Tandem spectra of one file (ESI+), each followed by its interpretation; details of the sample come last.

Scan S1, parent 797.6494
184.0738, 100 C5H15NO4P+ | 656.5533, 52 | 762.6188, 51 C46H85NO5P+ loss of H2O + NH3 | 780.6320, 37 C46H87NO6P+ loss of NH3 | 600.5654, 25 | 655.5511, 12 C38H76N2O4P+ | 654.5471, 10 | 264.2702, 8 C18H34N+ |
582.5625, 7 C40H72NO+ | 779.6278, 6 | 738.5042, 6 | 185.0778, 4 | 770.6010, 3 | 614.5205, 3 | 795.0827, 3 | 262.2560, 3 |
629.5527, 2 | 618.5778, 2
Result: Tentative composition C46H90N2O6P+. Elutes at 7.0 min.

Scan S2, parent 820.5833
184.0741, 100 C5H15NO4P+ | 679.5631, 83 | 762.5936, 25 | 635.5886, 12 | 634.5750, 3
Result: Tentative composition C47H83NO8P+. Elutes at 7.0 min.

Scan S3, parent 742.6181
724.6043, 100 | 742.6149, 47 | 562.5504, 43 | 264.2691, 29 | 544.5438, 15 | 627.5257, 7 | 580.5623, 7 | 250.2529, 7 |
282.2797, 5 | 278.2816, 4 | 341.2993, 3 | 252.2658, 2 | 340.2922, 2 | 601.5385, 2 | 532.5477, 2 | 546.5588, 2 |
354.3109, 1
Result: Ion formula C43H84NO8+; adduct and structure open. Elutes at 7.1 min.

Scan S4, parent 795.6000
795.6021, 100 C45H84N2O7P+ (precursor) | 184.0746, 13 C5H15NO4P+ | 654.5499, 12 | 736.5306, 3 C42H75NO7P+ loss of C3H9N | 185.0740, 1 | 653.5475, 1 | 590.5689, 1 C42H72N+ | 785.6682, 1 |
612.5256, 1 | 612.5511, 1 | 86.0961, 1 C5H12N+
Result: Tentative composition C45H84N2O7P+. This ion alone may not settle the call. Elutes at 7.2 min.

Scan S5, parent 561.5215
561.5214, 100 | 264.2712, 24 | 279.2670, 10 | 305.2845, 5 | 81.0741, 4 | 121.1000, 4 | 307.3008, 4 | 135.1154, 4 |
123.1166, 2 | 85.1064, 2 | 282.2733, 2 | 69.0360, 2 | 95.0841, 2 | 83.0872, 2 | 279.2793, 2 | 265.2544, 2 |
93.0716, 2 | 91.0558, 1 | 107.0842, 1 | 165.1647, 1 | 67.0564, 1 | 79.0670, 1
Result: Fragments with one fitting formula: 165.1647 C12H21+, 123.1166 C9H15+. Elutes at 7.2 min.

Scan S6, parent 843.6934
785.6511, 100 C45H90N2O6P+ loss of C3H6O | 339.2914, 54 | 658.5817, 39 | 390.2724, 31 | 184.0735, 24 C5H15NO4P+ | 808.6621, 23 C48H91NO6P+ loss of H2O + NH3 | 664.6193, 20 | 826.6620, 17 |
783.4886, 16 | 292.2991, 15 C20H38N+ | 646.6100, 14 | 843.6942, 11 C48H96N2O7P+ (precursor) | 464.3245, 9 | 308.2944, 9 C20H38NO+ | 681.6102, 7 | 659.5984, 7 |
265.2551, 5 | 408.3875, 5 | 305.2855, 5 C21H37O+ | 185.0862, 4 | 247.2426, 3 | 663.6024, 3
Result: A weak lead: PC O-40:3, C48H92NO7P, [M+NH4]+. Elutes at 7.2 min.

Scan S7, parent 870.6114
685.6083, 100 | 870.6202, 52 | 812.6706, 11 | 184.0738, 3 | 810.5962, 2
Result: Tentative composition C48H89NO10P+. Class: Glycerophospholipids. Elutes at 7.3 min.

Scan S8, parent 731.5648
731.5670, 100 C40H80N2O7P+ (precursor) | 590.5530, 29 C38H72NO3+ | 340.2924, 25 | 341.2954, 23 | 339.2889, 15 C21H39O3+ | 391.2789, 11 | 392.2828, 11 | 342.2982, 10 |
390.2754, 5 C20H41NO4P+ | 589.5463, 5 | 393.2866, 5 | 588.5400, 4 | 713.5543, 2 | 464.3021, 2 | 465.3085, 2 C22H46N2O6P+ | 463.3009, 1 |
338.2772, 1 | 293.3043, 1 | 294.3054, 1 | 306.2864, 1 | 466.3172, 1 | 309.2961, 1
Result: A weak lead: PE-Cer 38:2;O3, C40H79N2O7P, [M+H]+. Elutes at 7.3 min.

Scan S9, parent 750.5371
750.5361, 100 C41H78NNaO7P+ (precursor) | 609.5595, 17 C40H74NaO2+ | 707.4935, 15 | 607.5543, 7 | 608.5560, 6 | 339.2891, 2 | 164.0071, 2 C6H5NaO4+• | 441.2400, 1 |
587.5264, 1 | 587.5472, 1 | 606.5422, 1 | 390.2731, 1 C18H42NNaO4P+ | 606.5630, 1
Result: A weak lead: PE O-36:3, C41H78NO7P, [M+Na]+. Elutes at 7.4 min.

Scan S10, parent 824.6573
806.6458, 100 | 644.5947, 48 | 626.5837, 41 | 824.6555, 31 C48H90NO9+ (precursor) | 264.2683, 14 C18H34N+ | 614.5838, 7 | 662.6040, 6 | 628.5994, 6 |
262.2522, 3 | 282.2787, 2 | 252.2681, 2
Result: Ion formula C48H90NO9+; adduct and structure open. Elutes at 7.4 min.

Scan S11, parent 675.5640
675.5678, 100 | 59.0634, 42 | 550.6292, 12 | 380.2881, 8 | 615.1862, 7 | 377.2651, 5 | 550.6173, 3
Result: Tentative composition C41H75N2O5+. This ion alone may not settle the call. Elutes at 7.4 min.

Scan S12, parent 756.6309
738.6196, 100 | 576.5689, 63 C38H74NO2+ | 264.2685, 28 C18H34N+ | 756.6301, 27 C44H86NO8+ (precursor) | 558.5582, 21 C38H72NO+ | 594.5804, 10 C38H76NO3+ | 282.2790, 5 C18H36NO+ | 560.5732, 4 |
546.5579, 4 | 252.2682, 4 | 312.3250, 2 | 736.2520, 1
Result: Ion formula C44H86NO8+; adduct and structure open. Elutes at 7.4 min.

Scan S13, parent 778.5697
387.2892, 100 C25H39O3+ | 392.2917, 40 C20H43NO4P+ | 637.5530, 34 | 510.2956, 6 C27H45NO6P+ | 760.5626, 4 | 307.3006, 3 | 361.2764, 3 | 294.3146, 2 |
418.3074, 2 | 466.3298, 2 | 184.0725, 2
Result: A weak lead: PE O-40:6, C45H80NO7P, [M+H]+. Elutes at 7.4 min.

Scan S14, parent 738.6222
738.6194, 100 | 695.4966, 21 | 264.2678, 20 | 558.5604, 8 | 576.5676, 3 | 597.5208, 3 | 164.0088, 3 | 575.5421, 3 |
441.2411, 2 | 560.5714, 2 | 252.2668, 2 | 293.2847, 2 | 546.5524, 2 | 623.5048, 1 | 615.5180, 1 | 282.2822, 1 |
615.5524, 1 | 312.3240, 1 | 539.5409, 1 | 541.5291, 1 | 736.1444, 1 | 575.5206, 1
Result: Tentative composition C44H84NO7+. This ion alone may not settle the call. Elutes at 7.4 min.

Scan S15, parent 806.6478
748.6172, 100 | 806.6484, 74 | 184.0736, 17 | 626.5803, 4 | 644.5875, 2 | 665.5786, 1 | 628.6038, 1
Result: A weak lead: HexCer 40:1;O2, C46H89NO8, [M+Na]+. Elutes at 7.5 min.

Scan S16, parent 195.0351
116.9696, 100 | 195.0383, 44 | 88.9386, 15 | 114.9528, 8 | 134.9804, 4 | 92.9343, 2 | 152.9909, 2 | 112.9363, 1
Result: Likely inorganic or metal-containing ion. Elutes at 7.5 min.

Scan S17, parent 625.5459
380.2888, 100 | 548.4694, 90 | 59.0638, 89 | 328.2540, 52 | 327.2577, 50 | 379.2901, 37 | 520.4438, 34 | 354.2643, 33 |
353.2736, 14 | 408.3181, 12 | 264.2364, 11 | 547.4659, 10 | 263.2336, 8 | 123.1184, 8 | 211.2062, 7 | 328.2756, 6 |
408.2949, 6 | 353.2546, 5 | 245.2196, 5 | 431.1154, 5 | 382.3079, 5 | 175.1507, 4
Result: Tentative composition C37H73N2O5+. This ion alone may not settle the call. Elutes at 7.6 min.

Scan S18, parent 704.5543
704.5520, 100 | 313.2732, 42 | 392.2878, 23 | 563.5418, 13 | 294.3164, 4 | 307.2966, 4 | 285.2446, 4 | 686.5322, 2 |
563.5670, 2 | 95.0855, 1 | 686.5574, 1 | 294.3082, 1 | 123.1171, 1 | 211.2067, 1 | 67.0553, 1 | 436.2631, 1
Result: Ranked ion formulas (unconfirmed): C41H74N3O6+ (86% of fragment height). Mass differences fit C2H8NO4P to 563.5418. Elutes at 7.7 min.

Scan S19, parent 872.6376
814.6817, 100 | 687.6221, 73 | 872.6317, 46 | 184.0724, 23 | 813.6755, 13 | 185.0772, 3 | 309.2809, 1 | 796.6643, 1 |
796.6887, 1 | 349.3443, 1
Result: Ion formula C48H91NO10P+; adduct and structure open. Elutes at 7.7 min.

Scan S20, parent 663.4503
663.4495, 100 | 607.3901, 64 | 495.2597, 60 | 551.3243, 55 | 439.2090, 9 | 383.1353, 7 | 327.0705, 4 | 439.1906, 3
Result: Tentative composition C42H64O4P+. This ion alone may not settle the call. Elutes at 7.7 min.

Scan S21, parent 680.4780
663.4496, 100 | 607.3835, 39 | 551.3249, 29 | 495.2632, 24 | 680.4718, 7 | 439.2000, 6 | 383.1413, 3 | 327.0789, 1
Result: Ion formula C42H67NO4P+; adduct and structure open. This ion alone may not settle the call. Elutes at 7.7 min.

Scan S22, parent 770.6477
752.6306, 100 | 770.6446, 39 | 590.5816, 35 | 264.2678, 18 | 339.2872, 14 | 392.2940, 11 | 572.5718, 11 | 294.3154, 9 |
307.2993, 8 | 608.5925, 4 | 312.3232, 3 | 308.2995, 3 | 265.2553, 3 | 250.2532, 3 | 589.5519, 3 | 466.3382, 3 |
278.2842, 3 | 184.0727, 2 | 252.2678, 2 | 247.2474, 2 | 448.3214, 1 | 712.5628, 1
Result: Ion formula C45H88NO8+; adduct and structure open. Elutes at 7.7 min.

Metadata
Sample origin: Mus musculus
Health: diabetic
Material: Sciatic Nerve
Genotype: db/db diabetic
Method: positive ion mode
Project: Metabolomics Workbench ST000667 - GNPS - Diabetic Microvascular Plasma/Tissue Comparison
Tags: Metabolomics Workbench, ST000667, MS analysis
Repository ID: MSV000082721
